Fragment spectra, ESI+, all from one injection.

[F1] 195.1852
intense, 33-100%: 195.186 [C12H23N2+ (precursor)] | moderate, 8-33%: 113.964, 114.128 [C7H16N+ loss of C5H7N] | faint, 0-8%: 55.055 [C4H7+], 58.066 [C3H8N+], 60.045, 69.045 [C3H5N2+], 72.937, 83.086 [C6H11+], 93.070 [C7H9+], 95.061 [C5H7N2+], 96.068, 109.076 [C6H9N2+ loss of C6H14], 131.974, 135.044, 135.091, 135.116 [C10H15+ loss of C2H8N2], 136.048, 136.087
Result: The ion is C12H23N2+. This scan alone may not settle the call. Estimated probability 0.91. Retention 11.8 min.

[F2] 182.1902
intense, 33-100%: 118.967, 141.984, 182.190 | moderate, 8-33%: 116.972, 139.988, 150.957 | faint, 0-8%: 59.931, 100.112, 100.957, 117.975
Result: The ion is C12H24N+. Some main peaks are unassigned, so the spectrum may be mixed. Retention 10.8 min.

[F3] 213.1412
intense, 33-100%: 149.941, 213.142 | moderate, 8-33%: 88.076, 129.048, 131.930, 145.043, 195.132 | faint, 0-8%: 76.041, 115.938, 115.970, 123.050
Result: Reads as inorganic or metal-containing ion. This scan alone may not settle the call. Estimated probability 0.74. Retention 8.7 min.

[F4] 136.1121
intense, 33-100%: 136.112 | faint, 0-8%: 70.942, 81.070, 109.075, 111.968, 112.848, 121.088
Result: The ion is C9H14N+. Retention 7.3 min.

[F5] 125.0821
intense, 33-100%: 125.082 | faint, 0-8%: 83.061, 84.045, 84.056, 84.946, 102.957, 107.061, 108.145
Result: Tentative composition C5H9N4+. Retention 10.1 min.

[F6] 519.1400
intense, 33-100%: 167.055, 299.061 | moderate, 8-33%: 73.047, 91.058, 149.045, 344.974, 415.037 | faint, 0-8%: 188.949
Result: Reads as siloxane background ion. Estimated probability 0.95. Retention 10.0 min.

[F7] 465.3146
intense, 33-100%: 120.081 [C8H10N+], 136.079 [C5H14NOS+] | moderate, 8-33%: 118.069 [C5H12NS+], 447.306 [C26H43N2O2S+ loss of H2O] | faint, 0-8%: 64.978, 70.066 [C4H8N+], 71.049 [C4H7O+], 91.910, 157.878, 342.790, 439.342
Result: Ion C26H45N2O3S+, likely [M+H]+ of C26H44N2O3S; structure open. Estimated probability 0.80. Retention 6.9 min.
Ranked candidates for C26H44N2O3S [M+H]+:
17% CCCCCCCCCCCC(=O)NC(Cc1ccccc1)C(=O)NC(CO)CCSC (in silico)
83% not listed

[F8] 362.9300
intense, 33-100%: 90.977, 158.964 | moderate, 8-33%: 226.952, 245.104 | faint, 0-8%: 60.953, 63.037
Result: Probably not a sample metabolite as such: salt cluster ion, C2H9O10SNa6+. Estimated probability 0.97. Retention 7.3 min.

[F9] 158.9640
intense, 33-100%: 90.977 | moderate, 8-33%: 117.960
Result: Reads as inorganic or metal-containing ion. Estimated probability 0.80. Retention 9.1 min.

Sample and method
Organism or sample type: Rattus norvegicus
Acquired on: Q Exactive
Preparation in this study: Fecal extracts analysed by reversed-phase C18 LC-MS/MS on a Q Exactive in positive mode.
Sample: treatment: prebiotic diet; setting: normal light-dark cycle; material: feces
Title: ONR Primary - Rat - fecal
Repository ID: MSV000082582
